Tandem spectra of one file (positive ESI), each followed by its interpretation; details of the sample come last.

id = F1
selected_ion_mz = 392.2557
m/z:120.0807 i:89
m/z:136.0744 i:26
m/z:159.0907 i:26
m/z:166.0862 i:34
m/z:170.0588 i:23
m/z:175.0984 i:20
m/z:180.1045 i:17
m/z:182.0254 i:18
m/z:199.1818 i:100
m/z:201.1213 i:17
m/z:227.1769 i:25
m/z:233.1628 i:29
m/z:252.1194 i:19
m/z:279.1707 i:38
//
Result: Low-mass fragments fit 159.0907 C10H11N2+, 120.0807 C8H10N+. Commonly read as 159.0907 (tryptophan immonium), 120.0807 (phenylalanine immonium), though other structures fit. No formula scored well. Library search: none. It comes off at 4.5 min.

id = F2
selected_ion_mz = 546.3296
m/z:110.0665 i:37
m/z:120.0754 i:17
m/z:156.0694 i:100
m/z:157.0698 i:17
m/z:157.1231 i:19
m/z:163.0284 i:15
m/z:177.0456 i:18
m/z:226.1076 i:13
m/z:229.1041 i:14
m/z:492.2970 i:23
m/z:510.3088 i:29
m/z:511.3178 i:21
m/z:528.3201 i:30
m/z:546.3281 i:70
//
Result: Precursor loses H2O to 528.3201, 2 H2O to 510.3088, 3 H2O to 492.2970. No formula scored well. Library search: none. It comes off at 4.8 min.

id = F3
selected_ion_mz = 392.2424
m/z:120.0771 i:100
m/z:126.0492 i:8
m/z:132.0972 i:10
m/z:149.0205 i:11
m/z:179.0113 i:10
m/z:199.1709 i:11
m/z:219.1430 i:9
m/z:221.1173 i:10 ion:C13H17O3+ (C9H17NO2 lost)
m/z:233.1578 i:38
m/z:245.1745 i:8 ion:C13H25O4+ (C9H9NO lost)
m/z:245.2219 i:9
m/z:257.1084 i:9
m/z:329.1691 i:8
m/z:332.1692 i:11
//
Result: Ion formula probably C22H34NO5+. It comes off at 4.7 min.

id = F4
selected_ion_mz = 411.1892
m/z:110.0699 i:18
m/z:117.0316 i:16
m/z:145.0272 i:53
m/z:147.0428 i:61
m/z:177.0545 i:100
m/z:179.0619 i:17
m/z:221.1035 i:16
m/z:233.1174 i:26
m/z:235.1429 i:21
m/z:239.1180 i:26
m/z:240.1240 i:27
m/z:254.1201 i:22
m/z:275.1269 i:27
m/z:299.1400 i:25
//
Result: No formula scored well. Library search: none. It comes off at 5.2 min.

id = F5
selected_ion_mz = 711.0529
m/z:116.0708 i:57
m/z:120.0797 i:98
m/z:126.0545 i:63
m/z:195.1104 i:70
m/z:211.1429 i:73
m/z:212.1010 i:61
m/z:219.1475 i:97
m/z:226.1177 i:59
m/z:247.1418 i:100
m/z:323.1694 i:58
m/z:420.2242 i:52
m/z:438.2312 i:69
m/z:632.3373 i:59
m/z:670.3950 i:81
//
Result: Low-mass fragments fit 120.0797 C8H10N+, 116.0708 C5H10NO2+. Commonly read as 120.0797 (phenylalanine immonium), though other structures fit. No formula scored well. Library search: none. It comes off at 5.0 min.

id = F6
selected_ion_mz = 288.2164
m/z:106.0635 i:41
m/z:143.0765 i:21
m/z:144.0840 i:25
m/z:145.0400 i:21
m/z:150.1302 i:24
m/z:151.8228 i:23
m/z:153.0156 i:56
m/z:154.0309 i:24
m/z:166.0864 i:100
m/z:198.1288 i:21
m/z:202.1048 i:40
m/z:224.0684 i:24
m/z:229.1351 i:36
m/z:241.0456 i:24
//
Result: No formula scored well. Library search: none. It comes off at 5.3 min.

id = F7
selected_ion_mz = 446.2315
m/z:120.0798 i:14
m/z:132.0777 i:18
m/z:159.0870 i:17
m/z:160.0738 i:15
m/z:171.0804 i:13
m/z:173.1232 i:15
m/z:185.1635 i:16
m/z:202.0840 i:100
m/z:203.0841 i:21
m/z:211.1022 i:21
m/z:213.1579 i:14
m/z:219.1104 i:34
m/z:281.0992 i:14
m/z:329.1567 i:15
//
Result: Low-mass fragments fit 120.0798 C8H10N+. No formula scored well. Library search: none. It comes off at 4.3 min.

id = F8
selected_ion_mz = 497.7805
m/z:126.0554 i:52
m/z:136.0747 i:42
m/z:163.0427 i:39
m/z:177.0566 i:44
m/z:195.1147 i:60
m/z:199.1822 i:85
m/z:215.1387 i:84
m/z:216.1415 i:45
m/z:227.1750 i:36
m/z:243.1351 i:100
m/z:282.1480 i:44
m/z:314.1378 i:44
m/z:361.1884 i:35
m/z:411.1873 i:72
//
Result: Low-mass fragments fit 126.0554 C6H8NO2+. No formula scored well. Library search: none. It comes off at 4.3 min.

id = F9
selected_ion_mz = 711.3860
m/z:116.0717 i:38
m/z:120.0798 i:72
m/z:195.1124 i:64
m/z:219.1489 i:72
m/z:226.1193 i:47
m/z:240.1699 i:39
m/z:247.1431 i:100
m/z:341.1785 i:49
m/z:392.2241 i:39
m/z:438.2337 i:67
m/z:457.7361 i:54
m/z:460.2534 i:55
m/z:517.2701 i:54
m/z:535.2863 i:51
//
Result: Low-mass fragments fit 120.0798 C8H10N+. Commonly read as 120.0798 (phenylalanine immonium), though other structures fit. No formula scored well. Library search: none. It comes off at 5.0 min.

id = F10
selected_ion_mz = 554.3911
m/z:91.0589 i:5
m/z:120.0819 i:7
m/z:159.0930 i:7
m/z:173.0919 i:10 ion:C7H13N2O3+
m/z:199.1808 i:58 ion:C11H23N2O+
m/z:200.1839 i:9
m/z:201.0888 i:7
m/z:227.1740 i:41 ion:C12H23N2O2+
m/z:228.1765 i:8
m/z:229.1534 i:100 ion:C11H21N2O3+
m/z:230.1552 i:18
m/z:243.1681 i:29
m/z:328.2218 i:10 ion:C16H30N3O4+
m/z:329.2285 i:6
//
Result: Likely formula C28H51N5O6 ([M+H]+, ion C28H52N5O6+). It comes off at 4.8 min.

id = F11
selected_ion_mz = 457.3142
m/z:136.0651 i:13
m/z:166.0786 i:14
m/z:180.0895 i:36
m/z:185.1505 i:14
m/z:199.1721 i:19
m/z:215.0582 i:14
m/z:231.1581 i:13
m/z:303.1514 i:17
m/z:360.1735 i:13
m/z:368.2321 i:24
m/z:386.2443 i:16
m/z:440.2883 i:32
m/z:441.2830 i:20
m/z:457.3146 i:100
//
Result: Precursor loses NH3 to 440.2883. No formula scored well. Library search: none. It comes off at 4.7 min.

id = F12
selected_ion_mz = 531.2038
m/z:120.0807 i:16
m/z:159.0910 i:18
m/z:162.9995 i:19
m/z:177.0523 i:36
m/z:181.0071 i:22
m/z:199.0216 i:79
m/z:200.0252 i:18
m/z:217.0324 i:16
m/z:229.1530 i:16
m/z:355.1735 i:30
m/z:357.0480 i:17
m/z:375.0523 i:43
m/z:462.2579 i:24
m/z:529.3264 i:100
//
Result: Precursor loses C6H8O6 to 355.1735. Low-mass fragments fit 159.0910 C10H11N2+, 120.0807 C8H10N+. Commonly read as 159.0910 (tryptophan immonium), 120.0807 (phenylalanine immonium), though other structures fit. No formula scored well. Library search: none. It comes off at 5.1 min.

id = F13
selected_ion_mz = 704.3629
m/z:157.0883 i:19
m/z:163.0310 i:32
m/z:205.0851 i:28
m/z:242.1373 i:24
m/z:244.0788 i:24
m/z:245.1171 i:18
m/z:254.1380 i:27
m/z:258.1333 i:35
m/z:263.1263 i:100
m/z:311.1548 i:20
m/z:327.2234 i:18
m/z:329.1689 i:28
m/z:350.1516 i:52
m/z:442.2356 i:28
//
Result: No formula scored well. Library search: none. It comes off at 4.9 min.

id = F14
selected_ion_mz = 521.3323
m/z:110.0699 i:6 ion:C5H8N3+
m/z:120.0805 i:9 ion:C8H10N+
m/z:129.1015 i:8 ion:C6H13N2O+
m/z:159.0896 i:8
m/z:171.1122 i:7 ion:C8H15N2O2+
m/z:180.0954 i:7
m/z:182.0802 i:16 ion:C9H12NO3+
m/z:185.1228 i:7
m/z:199.1791 i:100 ion:C11H23N2O+
m/z:200.1832 i:21
m/z:203.0672 i:6
m/z:227.1740 i:81 ion:C12H23N2O2+
m/z:228.1739 i:13 ion:C16H22N+
m/z:295.1642 i:34 ion:C15H23N2O4+
//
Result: Likely formula C27H44N4O6 ([M+H]+, ion C27H45N4O6+). It comes off at 4.6 min.

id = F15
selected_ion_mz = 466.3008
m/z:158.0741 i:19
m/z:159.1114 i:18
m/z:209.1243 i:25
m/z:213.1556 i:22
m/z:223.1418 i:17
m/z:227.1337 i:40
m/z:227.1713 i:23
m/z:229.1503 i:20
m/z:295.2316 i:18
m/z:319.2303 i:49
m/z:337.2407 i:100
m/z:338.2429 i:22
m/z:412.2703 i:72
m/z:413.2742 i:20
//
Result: Precursor loses 3 H2O to 412.2703. No formula scored well. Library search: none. It comes off at 5.5 min.

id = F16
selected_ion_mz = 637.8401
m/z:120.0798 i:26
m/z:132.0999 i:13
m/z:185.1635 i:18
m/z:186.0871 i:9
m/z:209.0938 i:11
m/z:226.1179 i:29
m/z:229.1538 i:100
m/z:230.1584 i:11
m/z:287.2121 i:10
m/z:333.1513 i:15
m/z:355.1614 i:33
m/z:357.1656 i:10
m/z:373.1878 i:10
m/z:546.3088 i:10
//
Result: Low-mass fragments fit 120.0798 C8H10N+. Commonly read as 120.0798 (phenylalanine immonium), though other structures fit. No formula scored well. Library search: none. It comes off at 5.3 min.

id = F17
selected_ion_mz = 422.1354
m/z:94.0561 i:7
m/z:120.0707 i:10
m/z:122.0474 i:16
m/z:137.0681 i:7
m/z:138.0752 i:9
m/z:162.0730 i:8 ion:C7H13FNS+
m/z:163.0224 i:7
m/z:180.0858 i:100 ion:C7H18NS2+
m/z:181.0893 i:10
m/z:218.0660 i:7 ion:C9H16NOS2+
m/z:239.0916 i:7
m/z:294.1365 i:9
m/z:301.1280 i:44
m/z:302.1290 i:10
//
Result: Ion formula probably C20H25FN3O2S2+. It comes off at 4.4 min.
Ranked candidates for C20H24FN3O2S2 [M+H]+: O=C(CSCC(=O)Nc1ccc(F)cc1)NCCCc1nc2c(s1)CCCC2 34%; none of these 66%

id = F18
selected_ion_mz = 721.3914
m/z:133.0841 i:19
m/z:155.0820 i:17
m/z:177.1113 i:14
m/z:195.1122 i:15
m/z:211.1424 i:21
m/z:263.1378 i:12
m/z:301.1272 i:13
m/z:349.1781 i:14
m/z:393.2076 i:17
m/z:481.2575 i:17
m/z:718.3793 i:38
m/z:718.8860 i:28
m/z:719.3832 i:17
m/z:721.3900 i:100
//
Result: No formula scored well. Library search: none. It comes off at 5.0 min.

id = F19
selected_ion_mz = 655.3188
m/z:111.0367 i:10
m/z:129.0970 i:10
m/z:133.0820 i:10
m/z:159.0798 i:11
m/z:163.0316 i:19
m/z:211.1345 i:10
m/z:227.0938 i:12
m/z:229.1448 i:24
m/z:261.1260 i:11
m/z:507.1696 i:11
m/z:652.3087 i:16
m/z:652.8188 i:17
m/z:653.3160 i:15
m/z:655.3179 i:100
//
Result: No formula scored well. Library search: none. It comes off at 4.9 min.

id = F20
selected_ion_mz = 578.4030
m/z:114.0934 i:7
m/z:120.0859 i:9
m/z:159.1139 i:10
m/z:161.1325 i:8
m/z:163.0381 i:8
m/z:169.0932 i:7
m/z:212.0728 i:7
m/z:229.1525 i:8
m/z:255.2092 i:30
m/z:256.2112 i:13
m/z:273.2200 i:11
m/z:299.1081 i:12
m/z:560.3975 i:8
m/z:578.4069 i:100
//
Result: Ion formula probably C33H56NO7+. This scan alone may not settle the call. It comes off at 5.3 min.

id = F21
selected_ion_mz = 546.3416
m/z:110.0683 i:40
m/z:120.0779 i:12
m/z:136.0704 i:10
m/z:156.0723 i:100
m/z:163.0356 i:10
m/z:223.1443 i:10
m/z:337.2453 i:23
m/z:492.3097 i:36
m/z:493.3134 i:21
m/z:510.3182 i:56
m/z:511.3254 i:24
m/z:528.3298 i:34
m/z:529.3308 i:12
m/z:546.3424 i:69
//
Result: Precursor loses H2O to 528.3298, 2 H2O to 510.3182, 3 H2O to 492.3097. No formula scored well. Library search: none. It comes off at 4.8 min.

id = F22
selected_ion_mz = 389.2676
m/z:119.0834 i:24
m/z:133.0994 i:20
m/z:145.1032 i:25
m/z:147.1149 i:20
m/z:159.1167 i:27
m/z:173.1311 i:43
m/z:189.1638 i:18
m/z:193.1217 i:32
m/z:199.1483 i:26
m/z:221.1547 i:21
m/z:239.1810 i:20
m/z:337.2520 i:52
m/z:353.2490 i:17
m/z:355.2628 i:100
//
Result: Ion formula C24H37O4+; adduct and structure open. It comes off at 5.5 min.

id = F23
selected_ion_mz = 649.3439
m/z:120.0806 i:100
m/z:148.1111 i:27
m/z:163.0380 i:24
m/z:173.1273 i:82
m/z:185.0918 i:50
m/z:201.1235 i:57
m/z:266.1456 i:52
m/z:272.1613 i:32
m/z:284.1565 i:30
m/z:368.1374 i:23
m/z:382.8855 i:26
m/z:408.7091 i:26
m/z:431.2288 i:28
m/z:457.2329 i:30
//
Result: Low-mass fragments fit 148.1111 C10H14N+, 120.0806 C8H10N+. Commonly read as 120.0806 (phenylalanine immonium), though other structures fit. No formula scored well. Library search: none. It comes off at 5.1 min.

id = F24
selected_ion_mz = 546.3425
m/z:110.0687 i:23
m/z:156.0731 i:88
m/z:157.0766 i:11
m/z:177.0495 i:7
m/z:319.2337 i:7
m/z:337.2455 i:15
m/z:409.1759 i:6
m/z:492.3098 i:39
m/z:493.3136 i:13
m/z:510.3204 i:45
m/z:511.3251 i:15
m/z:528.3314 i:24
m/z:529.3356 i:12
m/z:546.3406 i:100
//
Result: Precursor loses H2O to 528.3314, 2 H2O to 510.3204, 3 H2O to 492.3098. No formula scored well. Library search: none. It comes off at 5.6 min.

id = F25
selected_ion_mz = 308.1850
m/z:71.9968 i:9
m/z:117.0331 i:7 ion:C8H5O+ (C9H21NO3 lost)
m/z:123.0441 i:14 ion:C7H7O2+ (C10H19NO2 lost)
m/z:146.0665 i:7
m/z:147.0801 i:100 ion:C10H11O+ (C7H15NO3 lost)
m/z:165.0906 i:33 ion:C10H13O2+ (C7H13NO2 lost)
m/z:166.0997 i:7
m/z:177.0532 i:15 ion:C10H9O3+ (C7H17NO lost)
m/z:178.0560 i:7
m/z:181.0909 i:7
m/z:192.0213 i:7
m/z:249.1102 i:35 ion:C14H17O4+ (C3H9N lost)
m/z:250.1174 i:14 ion:C14H18O4+•
m/z:267.0887 i:7
//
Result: Ion formula probably C17H26NO4+. It comes off at 5.0 min.

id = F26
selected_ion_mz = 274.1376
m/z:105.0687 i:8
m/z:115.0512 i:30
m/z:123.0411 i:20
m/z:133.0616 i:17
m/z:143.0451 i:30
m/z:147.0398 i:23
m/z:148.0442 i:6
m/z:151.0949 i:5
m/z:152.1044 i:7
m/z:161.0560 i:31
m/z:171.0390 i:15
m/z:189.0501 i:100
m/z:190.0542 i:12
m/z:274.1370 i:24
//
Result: Low-mass fragments fit 171.0390 C6H7N2O4+, 105.0687 C8H9+. No formula scored well. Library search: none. It comes off at 5.6 min.

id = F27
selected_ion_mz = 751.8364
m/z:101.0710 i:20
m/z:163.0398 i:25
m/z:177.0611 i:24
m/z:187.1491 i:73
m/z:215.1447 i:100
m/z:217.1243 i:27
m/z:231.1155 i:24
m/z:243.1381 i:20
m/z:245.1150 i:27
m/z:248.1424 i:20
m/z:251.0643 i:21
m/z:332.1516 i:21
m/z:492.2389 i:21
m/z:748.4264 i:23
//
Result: Low-mass fragments fit 101.0710 C4H9N2O+. No formula scored well. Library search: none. It comes off at 4.4 min.

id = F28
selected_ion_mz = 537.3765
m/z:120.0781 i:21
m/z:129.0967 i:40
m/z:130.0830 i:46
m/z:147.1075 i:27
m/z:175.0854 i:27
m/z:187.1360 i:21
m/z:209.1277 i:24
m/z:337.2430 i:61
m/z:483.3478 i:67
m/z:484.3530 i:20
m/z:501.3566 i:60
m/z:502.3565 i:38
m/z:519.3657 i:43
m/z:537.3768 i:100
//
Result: Precursor loses H2O to 519.3657, 2 H2O to 501.3566. No formula scored well. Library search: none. It comes off at 4.8 min.

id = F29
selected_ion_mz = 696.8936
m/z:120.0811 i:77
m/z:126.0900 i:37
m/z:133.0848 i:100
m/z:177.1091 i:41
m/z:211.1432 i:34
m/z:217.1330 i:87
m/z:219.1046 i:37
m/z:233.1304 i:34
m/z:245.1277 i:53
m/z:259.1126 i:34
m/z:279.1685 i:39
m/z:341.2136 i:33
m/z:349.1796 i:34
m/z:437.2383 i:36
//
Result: Low-mass fragments fit 120.0811 C8H10N+. Commonly read as 120.0811 (phenylalanine immonium), though other structures fit. No formula scored well. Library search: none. It comes off at 5.0 min.

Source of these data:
Organism or sample type: Homo sapiens
Mass spectrometer: maXis
Preparation in this study: C18 reversed-phase LC-MS/MS, positive polarity, maXis instrument.
Sample metadata: method: C18 LC-MS/MS, positive mode, maXis; clinical group: inflammatory bowel disease; material: stool
Data set: IBD Biobank Stool Samples - C18-LC-MS/MS Positive Polarity
Repository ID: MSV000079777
